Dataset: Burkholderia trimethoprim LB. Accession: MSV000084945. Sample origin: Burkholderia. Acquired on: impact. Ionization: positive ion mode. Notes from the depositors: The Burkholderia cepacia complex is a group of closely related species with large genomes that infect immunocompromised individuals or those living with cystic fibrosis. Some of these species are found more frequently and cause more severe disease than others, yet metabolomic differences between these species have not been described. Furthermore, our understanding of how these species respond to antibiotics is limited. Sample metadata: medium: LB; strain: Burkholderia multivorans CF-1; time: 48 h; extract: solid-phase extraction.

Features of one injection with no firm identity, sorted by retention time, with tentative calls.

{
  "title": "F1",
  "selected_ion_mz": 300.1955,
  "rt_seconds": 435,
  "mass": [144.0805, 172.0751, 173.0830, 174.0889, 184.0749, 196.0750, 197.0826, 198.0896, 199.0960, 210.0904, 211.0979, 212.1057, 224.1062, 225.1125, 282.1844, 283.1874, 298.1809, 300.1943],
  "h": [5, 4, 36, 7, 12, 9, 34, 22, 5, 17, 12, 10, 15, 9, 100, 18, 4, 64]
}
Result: C19H26NO2+; most likely C19H25NO2 as [M+H]+. No structure assigned. Likely class: Quinolines and derivatives. This scan alone may not settle the call.
Possible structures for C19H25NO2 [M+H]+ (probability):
CCCCCCC=CCc1c(C)c(O)c2ccccc2[n+]1[O-], p=0.13
2-[(E)-1-hydroxynon-2-enyl]-3-methyl-1H-quinolin-4-one, CCCCCCC=CC(O)c1[nH]c2ccccc2c(=O)c1C, p=0.06
not listed, p=0.81

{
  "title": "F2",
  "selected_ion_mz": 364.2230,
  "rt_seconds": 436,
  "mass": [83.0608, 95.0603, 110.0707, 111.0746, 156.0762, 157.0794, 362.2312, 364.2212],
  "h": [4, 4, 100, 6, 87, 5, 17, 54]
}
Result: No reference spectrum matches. Candidate ion formulas, none certain: C19H30N3O4+ (77% of fragment height). Top candidate: [M+H]+ of C19H29N3O4. Under C19H30N3O4+: main product ions: 156.0762 C6H10N3O2+, 110.0707 C5H8N3+.

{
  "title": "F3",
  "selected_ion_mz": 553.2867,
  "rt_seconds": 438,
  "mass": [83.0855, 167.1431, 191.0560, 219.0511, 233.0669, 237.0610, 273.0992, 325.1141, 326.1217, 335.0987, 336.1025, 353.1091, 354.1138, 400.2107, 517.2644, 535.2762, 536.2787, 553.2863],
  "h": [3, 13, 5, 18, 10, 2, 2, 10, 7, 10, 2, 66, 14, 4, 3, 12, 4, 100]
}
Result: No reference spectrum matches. Candidate ion formulas, none certain: C26H41N4O9+ (87% of fragment height). Losses from the precursor: H2O to 535.2762. Low-mass fragments fit 167.1431 C11H19O+.

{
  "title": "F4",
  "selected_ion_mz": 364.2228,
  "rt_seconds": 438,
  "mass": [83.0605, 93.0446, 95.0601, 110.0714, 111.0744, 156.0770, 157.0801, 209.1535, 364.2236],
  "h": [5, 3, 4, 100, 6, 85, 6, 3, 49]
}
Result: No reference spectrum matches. Candidate ion formulas, none certain: C19H30N3O4+ (80% of fragment height). Top candidate: [M+H]+ of C19H29N3O4. Low-mass fragments fit 110.0714 C5H8N3+. Possible markers: 110.0714 (histidine immonium).

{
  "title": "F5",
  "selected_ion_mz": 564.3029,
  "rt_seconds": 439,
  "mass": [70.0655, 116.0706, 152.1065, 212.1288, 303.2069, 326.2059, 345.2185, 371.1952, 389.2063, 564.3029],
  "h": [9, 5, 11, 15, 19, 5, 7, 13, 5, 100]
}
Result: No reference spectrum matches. No formula scored well. Low-mass fragments fit 116.0706 C5H10NO2+, 70.0655 C4H8N+. Possible markers: 70.0655 (proline immonium).

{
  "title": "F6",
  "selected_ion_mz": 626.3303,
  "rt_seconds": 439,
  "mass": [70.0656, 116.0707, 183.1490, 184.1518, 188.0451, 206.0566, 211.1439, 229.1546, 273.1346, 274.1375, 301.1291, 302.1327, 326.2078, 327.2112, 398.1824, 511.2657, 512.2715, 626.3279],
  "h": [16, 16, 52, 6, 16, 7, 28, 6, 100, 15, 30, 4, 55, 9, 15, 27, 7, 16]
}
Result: C31H44N7O7+; most likely C31H43N7O7 as [M+H]+. No structure assigned.

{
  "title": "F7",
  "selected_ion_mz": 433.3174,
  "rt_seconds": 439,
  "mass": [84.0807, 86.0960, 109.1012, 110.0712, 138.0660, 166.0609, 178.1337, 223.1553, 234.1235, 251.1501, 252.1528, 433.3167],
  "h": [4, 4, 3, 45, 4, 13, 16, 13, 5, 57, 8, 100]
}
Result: Best ion formula, uncertain: C24H41N4O3+.

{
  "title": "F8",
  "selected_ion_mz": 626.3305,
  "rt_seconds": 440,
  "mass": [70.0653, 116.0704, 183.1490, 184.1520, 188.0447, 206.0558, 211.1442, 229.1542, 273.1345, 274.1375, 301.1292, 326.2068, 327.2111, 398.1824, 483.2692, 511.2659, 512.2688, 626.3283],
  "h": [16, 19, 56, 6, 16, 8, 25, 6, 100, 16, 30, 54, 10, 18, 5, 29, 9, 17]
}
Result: C31H44N7O7+; most likely C31H43N7O7 as [M+H]+. No structure assigned.
